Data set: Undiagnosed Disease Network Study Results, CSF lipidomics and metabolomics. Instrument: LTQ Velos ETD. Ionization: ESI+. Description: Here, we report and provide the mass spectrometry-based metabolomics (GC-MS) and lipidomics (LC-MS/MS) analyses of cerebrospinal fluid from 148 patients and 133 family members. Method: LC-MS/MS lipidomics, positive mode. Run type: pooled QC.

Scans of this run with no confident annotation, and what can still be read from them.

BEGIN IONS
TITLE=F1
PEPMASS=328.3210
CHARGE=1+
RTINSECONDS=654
311.2950 100 C20H39O2+ loss of NH3
328.3217 97 C20H42NO2+ (precursor)
310.3110 27 C20H40NO+ loss of H2O
215.0707 13
95.0855 12 C7H11+
109.1012 8 C8H13+
97.1010 7 C7H13+
267.2681 6 C18H35O+ loss of C2H7NO
123.1169 5 C9H15+
216.0738 5
END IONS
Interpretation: Likely NAE 18:0, CCCCCCCCCCCCCCCCCC(=O)NCCO or a close isomer (C20H41NO2, [M+H]+). Confidence 0.70.
Chance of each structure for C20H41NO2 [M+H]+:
NAE 18:0, CCCCCCCCCCCCCCCCCC(=O)NCCO 0.70
none of these 0.30

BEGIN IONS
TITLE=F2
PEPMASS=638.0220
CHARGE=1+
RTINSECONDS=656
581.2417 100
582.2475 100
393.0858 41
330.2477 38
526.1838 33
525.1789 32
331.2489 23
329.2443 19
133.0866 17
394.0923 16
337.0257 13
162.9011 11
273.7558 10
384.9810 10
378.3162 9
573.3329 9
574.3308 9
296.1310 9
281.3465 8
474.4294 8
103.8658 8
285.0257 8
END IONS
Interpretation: Low-mass fragments fit 133.0866 C6H13O3+. Formula: undetermined. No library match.

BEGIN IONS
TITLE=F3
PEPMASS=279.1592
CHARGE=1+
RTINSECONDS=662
149.0237 100 C8H5O3+ loss of C8H18O
279.1581 13 C16H23O4+ (precursor)
END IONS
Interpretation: [M+H]+ of C16H22O4; a weak lead is Dibutyl phthalate, CCCCOC(=O)c1ccccc1C(=O)OCCCC or something close to it. Confidence 0.51.
Chance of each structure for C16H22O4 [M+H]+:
Dibutyl phthalate, CCCCOC(=O)c1ccccc1C(=O)OCCCC 0.51
Diisobutyl phthalate, CC(C)COC(=O)c1ccccc1C(=O)OCC(C)C 0.07
MEHP, CCCCC(CC)COC(=O)c1ccccc1C(=O)O 0.05
none of these 0.37

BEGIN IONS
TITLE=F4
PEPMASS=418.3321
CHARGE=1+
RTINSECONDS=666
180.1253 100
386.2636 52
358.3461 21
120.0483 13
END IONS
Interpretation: C26H44NO3+; most likely C26H43NO3 as [M+H]+. No structure assigned. Much of the strong signal is not assigned to this ion.

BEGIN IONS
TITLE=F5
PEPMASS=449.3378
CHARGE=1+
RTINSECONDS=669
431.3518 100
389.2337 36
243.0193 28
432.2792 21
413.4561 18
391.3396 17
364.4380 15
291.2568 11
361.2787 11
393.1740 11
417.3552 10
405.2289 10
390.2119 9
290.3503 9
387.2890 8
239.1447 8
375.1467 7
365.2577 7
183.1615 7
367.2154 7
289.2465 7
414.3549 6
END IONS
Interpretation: Ion formula probably C26H45N2O4+. This scan alone may not settle the call.

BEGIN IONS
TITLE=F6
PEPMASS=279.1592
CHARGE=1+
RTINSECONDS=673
149.0236 100 C8H5O3+ loss of C8H18O
279.1569 14 C16H23O4+ (precursor)
END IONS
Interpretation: C16H23O4+; most likely C16H22O4 as [M+H]+. No structure assigned. Class: Benzene and substituted derivatives. This scan alone may not settle the call. Confidence 0.89.
Chance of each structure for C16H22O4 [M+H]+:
Dibutyl phthalate, CCCCOC(=O)c1ccccc1C(=O)OCCCC 0.47
Diisobutyl phthalate, CC(C)COC(=O)c1ccccc1C(=O)OCC(C)C 0.05
Octyl hydrogen phthalate, CCCCCCCCOC(=O)c1ccccc1C(=O)O 0.04
none of these 0.44

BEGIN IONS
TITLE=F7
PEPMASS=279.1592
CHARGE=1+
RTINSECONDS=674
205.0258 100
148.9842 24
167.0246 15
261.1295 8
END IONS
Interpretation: Ion formula probably C16H23O4+. Much of the strong signal is not assigned to this ion.

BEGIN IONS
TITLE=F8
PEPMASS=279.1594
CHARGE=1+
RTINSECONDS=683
149.0237 100 C8H5O3+ loss of C8H18O
279.1569 11 C16H23O4+ (precursor)
END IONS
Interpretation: [M+H]+ of C16H22O4; a weak lead is Dibutyl phthalate, CCCCOC(=O)c1ccccc1C(=O)OCCCC or something close to it. Confidence 0.51.
Chance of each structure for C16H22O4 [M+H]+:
Dibutyl phthalate, CCCCOC(=O)c1ccccc1C(=O)OCCCC 0.51
Diisobutyl phthalate, CC(C)COC(=O)c1ccccc1C(=O)OCC(C)C 0.07
MEHP, CCCCC(CC)COC(=O)c1ccccc1C(=O)O 0.05
none of these 0.37

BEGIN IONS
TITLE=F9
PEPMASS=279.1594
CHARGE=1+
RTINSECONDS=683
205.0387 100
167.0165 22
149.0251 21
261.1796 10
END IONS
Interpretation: Composition C16H23O4+; not identified further. This scan alone may not settle the call. Much of the strong signal is not assigned to this ion.

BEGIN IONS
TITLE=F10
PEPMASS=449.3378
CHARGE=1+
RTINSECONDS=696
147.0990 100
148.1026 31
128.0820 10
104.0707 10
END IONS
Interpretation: Ion formula probably C26H45N2O4+. This scan alone may not settle the call. Much of the strong signal is not assigned to this ion.

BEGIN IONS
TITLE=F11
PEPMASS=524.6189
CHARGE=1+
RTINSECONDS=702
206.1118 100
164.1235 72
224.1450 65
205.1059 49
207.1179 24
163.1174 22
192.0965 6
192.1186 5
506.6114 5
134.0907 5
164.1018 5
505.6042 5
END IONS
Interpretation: Likely inorganic or metal-containing ion. This scan alone may not settle the call. Confidence 0.78.

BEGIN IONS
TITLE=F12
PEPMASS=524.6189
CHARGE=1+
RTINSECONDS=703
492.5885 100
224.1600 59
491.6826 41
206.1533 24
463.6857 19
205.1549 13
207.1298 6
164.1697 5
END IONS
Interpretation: Likely inorganic or metal-containing ion. This scan alone may not settle the call. Confidence 0.78.

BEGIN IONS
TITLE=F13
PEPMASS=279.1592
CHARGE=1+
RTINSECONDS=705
149.0236 100 C8H5O3+ loss of C8H18O
279.1566 8 C16H23O4+ (precursor)
END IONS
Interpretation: [M+H]+ of C16H22O4; a weak lead is Dibutyl phthalate, CCCCOC(=O)c1ccccc1C(=O)OCCCC or something close to it. Confidence 0.51.
Chance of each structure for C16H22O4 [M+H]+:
Dibutyl phthalate, CCCCOC(=O)c1ccccc1C(=O)OCCCC 0.51
Diisobutyl phthalate, CC(C)COC(=O)c1ccccc1C(=O)OCC(C)C 0.07
MEHP, CCCCC(CC)COC(=O)c1ccccc1C(=O)O 0.05
none of these 0.37

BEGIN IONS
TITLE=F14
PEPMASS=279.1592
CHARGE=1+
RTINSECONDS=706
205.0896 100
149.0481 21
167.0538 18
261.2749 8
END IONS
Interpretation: Composition C16H23O4+; not identified further. This scan alone may not settle the call. Much of the strong signal is not assigned to this ion.

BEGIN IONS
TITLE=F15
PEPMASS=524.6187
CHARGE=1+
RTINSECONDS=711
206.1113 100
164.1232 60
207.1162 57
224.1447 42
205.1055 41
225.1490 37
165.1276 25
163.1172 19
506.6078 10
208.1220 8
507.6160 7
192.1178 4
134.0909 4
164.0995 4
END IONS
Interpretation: Likely inorganic or metal-containing ion. This scan alone may not settle the call. Confidence 0.77.

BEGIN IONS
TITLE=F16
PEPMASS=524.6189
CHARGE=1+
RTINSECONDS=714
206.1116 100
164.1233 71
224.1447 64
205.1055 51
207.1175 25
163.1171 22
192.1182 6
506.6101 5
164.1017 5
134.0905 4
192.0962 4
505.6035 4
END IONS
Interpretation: Likely inorganic or metal-containing ion. This scan alone may not settle the call. Confidence 0.78.

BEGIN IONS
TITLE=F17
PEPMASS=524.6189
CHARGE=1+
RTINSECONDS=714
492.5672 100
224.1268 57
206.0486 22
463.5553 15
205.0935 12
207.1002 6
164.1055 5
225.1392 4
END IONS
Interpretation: Likely inorganic or metal-containing ion. This scan alone may not settle the call. Confidence 0.78.

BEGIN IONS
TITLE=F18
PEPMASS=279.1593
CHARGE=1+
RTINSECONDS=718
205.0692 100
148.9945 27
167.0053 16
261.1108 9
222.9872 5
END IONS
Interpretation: Composition C16H23O4+; not identified further. This scan alone may not settle the call. Much of the strong signal is not assigned to this ion.

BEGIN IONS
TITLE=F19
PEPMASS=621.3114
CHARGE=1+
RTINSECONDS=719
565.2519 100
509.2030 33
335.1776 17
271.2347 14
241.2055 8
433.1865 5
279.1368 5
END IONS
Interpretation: Composition C33H51O7P2+; not identified further. This scan alone may not settle the call.

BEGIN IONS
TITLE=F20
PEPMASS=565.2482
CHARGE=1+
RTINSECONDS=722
509.1857 100 C25H35O7P2+ loss of C4H8
223.0523 71 C11H12O3P+
279.1147 62 C15H20O3P+
453.1233 57 C21H27O7P2+ loss of C8H16
271.2063 40 C19H27O+
565.2486 33 C29H43O7P2+ (precursor)
215.1435 33 C15H19O+
335.1772 18 C19H28O3P+
397.0606 13 C17H19O7P2+ loss of C12H24
377.0927 12 C15H23O7P2+ loss of C14H20
159.0807 10 C11H11O+
297.1257 9 C15H22O4P+
213.1643 8 C16H21+
243.1749 8 C17H23O+
241.0628 8 C11H14O4P+
193.0416 7
END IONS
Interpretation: Ion formula probably C29H43O7P2+. Confidence 0.58.

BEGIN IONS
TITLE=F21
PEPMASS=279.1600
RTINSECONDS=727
149.0237 100 C8H5O3+ loss of C8H18O
223.0525 80
279.1598 15 C16H23O4+ (precursor)
215.1434 12 C15H19O+ loss of CH2O2 + H2O
197.1326 6 C15H17+ loss of CH6O4
205.0422 5
END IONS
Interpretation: [M+H]+ of C16H22O4; a weak lead is Dibutyl phthalate, CCCCOC(=O)c1ccccc1C(=O)OCCCC or something close to it. Class: Benzene and substituted derivatives. Confidence 0.52.
Chance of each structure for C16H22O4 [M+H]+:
Dibutyl phthalate, CCCCOC(=O)c1ccccc1C(=O)OCCCC 0.52
Diisobutyl phthalate, CC(C)COC(=O)c1ccccc1C(=O)OCC(C)C 0.09
Octyl hydrogen phthalate, CCCCCCCCOC(=O)c1ccccc1C(=O)O 0.04
none of these 0.35

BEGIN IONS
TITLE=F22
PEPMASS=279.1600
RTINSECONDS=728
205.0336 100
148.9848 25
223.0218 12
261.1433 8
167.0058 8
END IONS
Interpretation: Composition C16H23O4+; not identified further. This scan alone may not settle the call. Much of the strong signal is not assigned to this ion.
